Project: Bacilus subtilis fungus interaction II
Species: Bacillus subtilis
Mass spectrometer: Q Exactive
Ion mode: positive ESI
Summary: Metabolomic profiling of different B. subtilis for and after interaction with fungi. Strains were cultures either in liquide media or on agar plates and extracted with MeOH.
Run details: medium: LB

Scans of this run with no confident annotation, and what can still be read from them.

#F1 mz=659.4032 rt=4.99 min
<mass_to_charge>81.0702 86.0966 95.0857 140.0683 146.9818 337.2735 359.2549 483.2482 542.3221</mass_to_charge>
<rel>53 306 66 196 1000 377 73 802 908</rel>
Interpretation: Low-mass fragments fit 95.0857 C7H11+, 86.0966 C5H12N+, 81.0702 C6H9+. Commonly read as 86.0966 (leucine or isoleucine immonium), though other structures fit. No confident formula. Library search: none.

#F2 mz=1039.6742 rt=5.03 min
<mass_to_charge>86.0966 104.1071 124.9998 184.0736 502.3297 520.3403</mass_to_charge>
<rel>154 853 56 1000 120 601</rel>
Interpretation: Tentative composition C52H101N2O14P2+. Likely class: Glycerophospholipids. Estimated probability 0.84.
Annotated peaks: 86.0966 C5H12N+; 104.1071 C5H14NO+; 124.9998 C2H6O4P+; 184.0736 C5H15NO4P+

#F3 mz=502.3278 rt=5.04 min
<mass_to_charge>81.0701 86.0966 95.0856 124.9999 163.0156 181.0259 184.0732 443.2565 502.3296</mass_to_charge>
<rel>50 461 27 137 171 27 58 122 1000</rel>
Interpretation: Ion C26H49NO6P+, likely [M+H]+ of C26H48NO6P; structure open. Likely class: Glycerophospholipids. Estimated probability 0.72.
Annotated peaks: 81.0701 C6H9+; 86.0966 C5H12N+; 95.0856 C7H11+; 124.9999 C2H6O4P+; 163.0156 C5H8O4P+; 181.0259 C5H10O5P+; 184.0732 C5H15NO4P+; 443.2565 C23H40O6P+; 502.3296 C26H49NO6P+ (precursor)

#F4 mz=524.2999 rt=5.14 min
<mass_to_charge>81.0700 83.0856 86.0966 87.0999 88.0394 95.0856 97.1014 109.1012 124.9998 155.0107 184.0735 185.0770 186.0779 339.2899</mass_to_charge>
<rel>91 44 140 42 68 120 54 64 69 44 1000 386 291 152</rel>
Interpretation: A weak lead: PC 16:1;O, C24H46NO9P, [M+H]+. Estimated probability 0.67.
Annotated peaks: 81.0700 C6H9+; 83.0856 C6H11+; 86.0966 C5H12N+; 88.0394 C3H6NO2+; 95.0856 C7H11+; 97.1014 C7H13+; 109.1012 C8H13+; 124.9998 C2H6O4P+; 155.0107 C3H8O5P+; 184.0735 C5H15NO4P+; 339.2899 C21H39O3+

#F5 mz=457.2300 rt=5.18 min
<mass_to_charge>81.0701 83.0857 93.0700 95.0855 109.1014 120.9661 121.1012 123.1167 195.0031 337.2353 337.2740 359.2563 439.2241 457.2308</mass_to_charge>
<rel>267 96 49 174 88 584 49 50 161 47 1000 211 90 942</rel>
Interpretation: Ion formula C21H39NaO7P+; adduct and structure open.

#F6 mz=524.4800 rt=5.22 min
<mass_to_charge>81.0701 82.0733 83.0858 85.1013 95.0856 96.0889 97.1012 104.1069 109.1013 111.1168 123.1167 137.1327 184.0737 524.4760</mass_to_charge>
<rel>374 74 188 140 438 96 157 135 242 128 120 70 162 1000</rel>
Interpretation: Low-mass fragments fit 137.1327 C10H17+, 123.1167 C9H15+, 111.1168 C8H15+, 109.1013 C8H13+, 104.1069 C5H14NO+, 97.1012 C7H13+, 95.0856 C7H11+, 85.1013 C6H13+, 83.0858 C6H11+, 81.0701 C6H9+. Commonly read as 104.1069 (choline), though other structures fit. No confident formula. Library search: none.

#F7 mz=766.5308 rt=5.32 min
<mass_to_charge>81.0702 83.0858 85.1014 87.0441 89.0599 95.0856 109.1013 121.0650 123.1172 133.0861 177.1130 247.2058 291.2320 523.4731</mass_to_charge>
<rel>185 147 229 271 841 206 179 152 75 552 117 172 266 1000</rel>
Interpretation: Tentatively CCCCCCCCCc1ccc(OCCOCCOCCOCCOCCOCCOCCOCCOCCOCCOCCOCCO)cc1 (C39H72O13, [M+NH4]+). Estimated probability 0.54.
Chance of each structure for C39H72O13 [M+NH4]+: CCCCCCCCCc1ccc(OCCOCCOCCOCCOCCOCCOCCOCCOCCOCCOCCOCCO)cc1: 0.54; something else: 0.46
Annotated peaks: 81.0702 C6H9+; 83.0858 C6H11+; 85.1014 C6H13+; 87.0441 C4H7O2+; 89.0599 C4H9O2+; 95.0856 C7H11+; 109.1013 C8H13+; 121.0650 C8H9O+; 123.1172 C9H15+; 133.0861 C6H13O3+; 177.1130 C8H17O4+; 247.2058 C17H27O+; 291.2320 C19H31O2+; 523.4731 C33H63O4+

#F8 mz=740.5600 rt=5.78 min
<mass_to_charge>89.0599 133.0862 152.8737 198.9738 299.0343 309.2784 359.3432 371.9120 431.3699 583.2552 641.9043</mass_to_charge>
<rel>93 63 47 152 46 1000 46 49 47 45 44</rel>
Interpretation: Low-mass fragments fit 89.0599 C4H9O2+. Tentative formulas, best first: C42H79NO7P+, score 0.57. The first would be C42H78NO7P as [M+H]+. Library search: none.
